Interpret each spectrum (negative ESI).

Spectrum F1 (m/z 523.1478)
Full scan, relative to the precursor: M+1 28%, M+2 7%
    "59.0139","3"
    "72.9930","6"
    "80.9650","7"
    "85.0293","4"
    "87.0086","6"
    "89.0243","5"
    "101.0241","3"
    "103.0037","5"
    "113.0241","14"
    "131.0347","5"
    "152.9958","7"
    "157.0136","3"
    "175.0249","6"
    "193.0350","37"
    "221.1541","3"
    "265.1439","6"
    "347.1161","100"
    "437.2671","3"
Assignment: Tentative composition C21H31O13S-. (p = 0.59). RT = 3.8 min Collision energy 30.
Peak assignments: 347.1161 = C15H23O7S- | 265.1439 = C15H21O4- | 193.0350 = C6H9O7- | 175.0249 = C6H7O6- | 131.0347 = C5H7O4- | 113.0241 = C5H5O3- | 103.0037 = C3H3O4- | 89.0243 = C3H5O3- | 87.0086 = C3H3O3- | 80.9650 = HO3S- | 72.9930 = C2HO3-

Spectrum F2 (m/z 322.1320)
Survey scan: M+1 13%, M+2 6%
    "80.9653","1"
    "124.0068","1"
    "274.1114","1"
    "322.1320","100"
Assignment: Tentative composition C13H24NO6S-. Another ion of the same compound would help confirm this. (p = 0.64). RT = 3.8 min Collision energy 30.
Peak assignments: 322.1320 = precursor | 274.1114 = C12H20NO4S- | 124.0068 = C2H6NO3S- | 80.9653 = HO3S-

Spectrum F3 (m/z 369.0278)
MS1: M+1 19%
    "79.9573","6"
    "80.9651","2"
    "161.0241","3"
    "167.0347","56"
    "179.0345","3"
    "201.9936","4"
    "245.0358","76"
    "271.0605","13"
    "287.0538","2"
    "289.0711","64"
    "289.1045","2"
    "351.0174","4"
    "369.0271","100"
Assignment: Likely formula C15H14O9S ([M-H]-, ion C15H13O9S-). (p = 0.99). RT = 3.8 min Collision energy 30.
Peak assignments: 369.0271 = precursor | 351.0174 = C15H11O8S- | 289.0711 = C15H13O6- | 271.0605 = C15H11O5- | 179.0345 = C9H7O4- | 167.0347 = C8H7O4-

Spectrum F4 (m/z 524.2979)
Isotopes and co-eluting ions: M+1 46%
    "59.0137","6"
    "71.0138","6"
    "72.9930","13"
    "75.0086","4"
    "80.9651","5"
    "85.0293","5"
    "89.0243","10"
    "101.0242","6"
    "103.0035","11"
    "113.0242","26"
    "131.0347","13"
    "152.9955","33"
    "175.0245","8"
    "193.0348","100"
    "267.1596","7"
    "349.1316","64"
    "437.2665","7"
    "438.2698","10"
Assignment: Ion formula C24H47NO9P-; adduct and structure open. RT = 3.8 min Collision energy 30.

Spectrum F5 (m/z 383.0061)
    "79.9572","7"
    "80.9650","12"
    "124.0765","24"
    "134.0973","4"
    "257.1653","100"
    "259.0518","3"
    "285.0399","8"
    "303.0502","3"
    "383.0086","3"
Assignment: Ion formula C15H11O10S-; adduct and structure open. A better scan would help confirm this. Much of the strong signal is not assigned to this ion. The spectrum may be mixed. RT = 3.8 min Collision energy 30.

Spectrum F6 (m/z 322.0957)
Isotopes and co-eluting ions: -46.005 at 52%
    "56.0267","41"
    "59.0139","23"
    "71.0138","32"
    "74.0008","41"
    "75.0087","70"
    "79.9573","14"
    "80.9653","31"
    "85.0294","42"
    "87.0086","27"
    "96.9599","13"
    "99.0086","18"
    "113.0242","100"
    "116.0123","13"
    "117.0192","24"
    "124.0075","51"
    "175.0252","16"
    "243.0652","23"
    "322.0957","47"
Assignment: Formula candidates: C12H20NO7S- (score 0.34, explains 81%). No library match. RT = 3.8 min Collision energy 30.

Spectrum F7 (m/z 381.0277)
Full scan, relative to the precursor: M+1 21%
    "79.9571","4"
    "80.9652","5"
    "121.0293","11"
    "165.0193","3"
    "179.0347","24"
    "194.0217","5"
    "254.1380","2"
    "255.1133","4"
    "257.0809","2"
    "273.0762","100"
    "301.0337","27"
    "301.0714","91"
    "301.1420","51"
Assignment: Tentative composition C16H13O9S-. (p = 0.86). RT = 3.9 min Collision energy 30.
Peak assignments: 301.0714 = C16H13O6- | 273.0762 = C15H13O5- | 179.0347 = C9H7O4- | 121.0293 = C7H5O2- | 80.9652 = HO3S-

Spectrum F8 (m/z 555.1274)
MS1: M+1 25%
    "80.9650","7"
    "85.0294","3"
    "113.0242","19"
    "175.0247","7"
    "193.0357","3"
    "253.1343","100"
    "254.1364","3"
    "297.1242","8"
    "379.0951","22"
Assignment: Losses from the precursor: C6H8O6 to 379.0951. No formula scored well. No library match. RT = 3.9 min Collision energy 30.

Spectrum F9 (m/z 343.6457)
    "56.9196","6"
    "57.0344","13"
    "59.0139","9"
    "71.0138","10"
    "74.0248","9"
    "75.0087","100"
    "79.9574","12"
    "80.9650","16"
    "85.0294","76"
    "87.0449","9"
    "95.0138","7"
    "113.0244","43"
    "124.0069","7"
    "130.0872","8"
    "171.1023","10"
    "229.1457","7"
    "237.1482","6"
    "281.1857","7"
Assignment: No formula scored well. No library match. RT = 3.9 min Collision energy 30.

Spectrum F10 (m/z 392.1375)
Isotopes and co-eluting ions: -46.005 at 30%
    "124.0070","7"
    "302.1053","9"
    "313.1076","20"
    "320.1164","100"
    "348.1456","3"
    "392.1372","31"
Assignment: Formula candidates: C16H26NO8S- (score 0.51, explains 69%); C18H23N3O5P- (score 0.23, explains 68%). Under C16H26NO8S-: fragments: 320.1164 C13H22NO6S-, 302.1053 C13H20NO5S-, 124.0070 C2H6NO3S-. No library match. RT = 3.9 min Collision energy 30.

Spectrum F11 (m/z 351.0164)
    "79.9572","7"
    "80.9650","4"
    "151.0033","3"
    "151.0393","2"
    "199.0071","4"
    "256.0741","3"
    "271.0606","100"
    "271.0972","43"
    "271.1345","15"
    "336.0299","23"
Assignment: Tentative composition C15H11O8S-. Another ion of the same compound would help confirm this. (p = 0.60) The spectrum may be mixed. RT = 4.1 min Collision energy 30.
Peak assignments: 271.0606 = C15H11O5- | 199.0071 = C8H7O4S- | 80.9650 = HO3S-

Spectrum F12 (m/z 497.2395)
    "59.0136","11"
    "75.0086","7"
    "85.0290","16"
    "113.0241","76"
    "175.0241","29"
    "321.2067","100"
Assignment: Losses from the precursor: C6H8O6 to 321.2067. No formula scored well. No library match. The spectrum may be mixed. RT = 4.1 min Collision energy 30.

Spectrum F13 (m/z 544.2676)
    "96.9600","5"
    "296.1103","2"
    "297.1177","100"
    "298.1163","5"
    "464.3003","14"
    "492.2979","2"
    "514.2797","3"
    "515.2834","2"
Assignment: Reads as multiply charged ion. Another ion of the same compound would help confirm this. (p = 0.90) The spectrum may be mixed. RT = 4.2 min Collision energy 30.

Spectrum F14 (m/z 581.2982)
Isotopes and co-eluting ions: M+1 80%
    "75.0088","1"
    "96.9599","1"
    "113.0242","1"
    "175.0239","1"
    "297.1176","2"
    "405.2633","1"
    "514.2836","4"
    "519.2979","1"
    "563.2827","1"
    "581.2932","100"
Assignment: No formula scored well. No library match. RT = 4.3 min Collision energy 30.

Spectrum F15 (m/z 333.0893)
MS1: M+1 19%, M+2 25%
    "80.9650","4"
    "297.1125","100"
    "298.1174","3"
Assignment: Tentatively Enterolactone, O=C1OCC(Cc2cccc(O)c2)C1Cc1cccc(O)c1 (C18H18O4, [M+Cl]-). (p = 0.68). RT = 4.5 min Collision energy 30.
Candidates for C18H18O4 [M+Cl]-, with the chance of each: Enterolactone, O=C1OCC(Cc2cccc(O)c2)C1Cc1cccc(O)c1 68% | 3-[4-(3-phenylpropanoyloxy)phenyl]propanoic acid, O=C(O)CCc1ccc(OC(=O)CCc2ccccc2)cc1 3% | other 29%
Peak assignments: 297.1125 = C18H17O4-

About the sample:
Species: Mus musculus
Instrument: Thermo Orbitrap Exploris 120
Extract: 80% methanol-water
Time: 8 weeks
Material: ileal contents
Strain: C57BL/6J
Dose: 0 mg/kg
Treatment: saline control (gavage)
Dataset: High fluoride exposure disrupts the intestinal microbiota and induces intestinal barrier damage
